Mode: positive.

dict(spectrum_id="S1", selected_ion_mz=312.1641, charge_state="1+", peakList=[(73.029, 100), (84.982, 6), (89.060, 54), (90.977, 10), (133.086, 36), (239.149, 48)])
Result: Likely formula C12H22O8 ([M+NH4]+, ion C12H26NO8+). Class: Carboxylic acids and derivatives. RT = 414 s.
Peak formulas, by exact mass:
m/z 239.149 C10H23O6+ (loss of C2H3NO2)
m/z 133.086 C6H13O3+
m/z 89.060 C4H9O2+
m/z 73.029 C3H5O2+
Structure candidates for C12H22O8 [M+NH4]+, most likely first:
O=COCCOCCOCCOCCOCCOC=O (in silico): 0.18
other: 0.82

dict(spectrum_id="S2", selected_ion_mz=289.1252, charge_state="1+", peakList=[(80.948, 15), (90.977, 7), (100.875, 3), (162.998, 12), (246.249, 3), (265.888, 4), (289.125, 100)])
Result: Composition C11H22NaO7+; not identified further. Another ion of the same compound would help confirm this. RT = 414 s

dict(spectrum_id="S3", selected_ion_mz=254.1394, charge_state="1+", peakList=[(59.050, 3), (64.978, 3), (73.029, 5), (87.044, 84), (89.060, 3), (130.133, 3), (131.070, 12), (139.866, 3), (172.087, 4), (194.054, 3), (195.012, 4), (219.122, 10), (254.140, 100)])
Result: By mass alone: 172.087 C10H10N3+, 87.044 C4H7O2+, 73.029 C3H5O2+. Tentative formulas, best first: C13H20NO4+ (57% of fragment height). RT = 413 s

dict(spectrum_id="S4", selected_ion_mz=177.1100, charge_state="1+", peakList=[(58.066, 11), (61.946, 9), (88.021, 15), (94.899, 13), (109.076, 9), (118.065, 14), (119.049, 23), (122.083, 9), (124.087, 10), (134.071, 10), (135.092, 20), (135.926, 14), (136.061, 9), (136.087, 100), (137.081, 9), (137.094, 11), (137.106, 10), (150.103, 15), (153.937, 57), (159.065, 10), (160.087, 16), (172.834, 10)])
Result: By mass alone: 124.087 C6H10N3+, 109.076 C6H9N2+, 58.066 C3H8N+. RT = 412 s

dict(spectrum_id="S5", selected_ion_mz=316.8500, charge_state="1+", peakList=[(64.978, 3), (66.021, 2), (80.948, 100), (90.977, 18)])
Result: Reads as inorganic or metal-containing ion. A better scan would help confirm this. RT = 415 s

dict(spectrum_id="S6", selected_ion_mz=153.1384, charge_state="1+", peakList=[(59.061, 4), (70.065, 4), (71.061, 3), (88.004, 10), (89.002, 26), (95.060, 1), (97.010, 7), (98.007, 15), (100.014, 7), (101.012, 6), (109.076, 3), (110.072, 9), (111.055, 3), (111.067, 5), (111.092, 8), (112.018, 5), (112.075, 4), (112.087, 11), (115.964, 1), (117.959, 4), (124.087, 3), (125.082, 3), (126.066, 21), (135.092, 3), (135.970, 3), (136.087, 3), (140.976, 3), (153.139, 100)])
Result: Best ion formula, uncertain: C9H17N2+. A better scan would help confirm this. RT = 415 s

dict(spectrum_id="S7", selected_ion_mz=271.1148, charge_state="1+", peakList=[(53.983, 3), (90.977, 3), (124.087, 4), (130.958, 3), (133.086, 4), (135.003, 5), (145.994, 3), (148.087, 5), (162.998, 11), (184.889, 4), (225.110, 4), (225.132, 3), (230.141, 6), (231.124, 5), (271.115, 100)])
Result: Reads as inorganic or metal-containing ion. A better scan would help confirm this. RT = 416 s

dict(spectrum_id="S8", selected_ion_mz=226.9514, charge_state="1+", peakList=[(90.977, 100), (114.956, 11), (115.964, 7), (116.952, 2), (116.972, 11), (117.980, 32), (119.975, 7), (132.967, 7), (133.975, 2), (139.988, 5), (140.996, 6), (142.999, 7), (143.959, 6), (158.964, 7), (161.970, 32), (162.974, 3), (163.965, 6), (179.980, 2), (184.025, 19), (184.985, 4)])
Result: Reads as inorganic or metal-containing ion. RT = 414 s

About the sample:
Source given for the study: environmental samples
Mass spectrometer: Q Exactive
Preparation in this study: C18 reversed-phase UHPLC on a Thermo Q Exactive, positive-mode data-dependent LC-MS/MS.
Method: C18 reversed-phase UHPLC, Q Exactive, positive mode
Study: EMP 500 Metabolomics
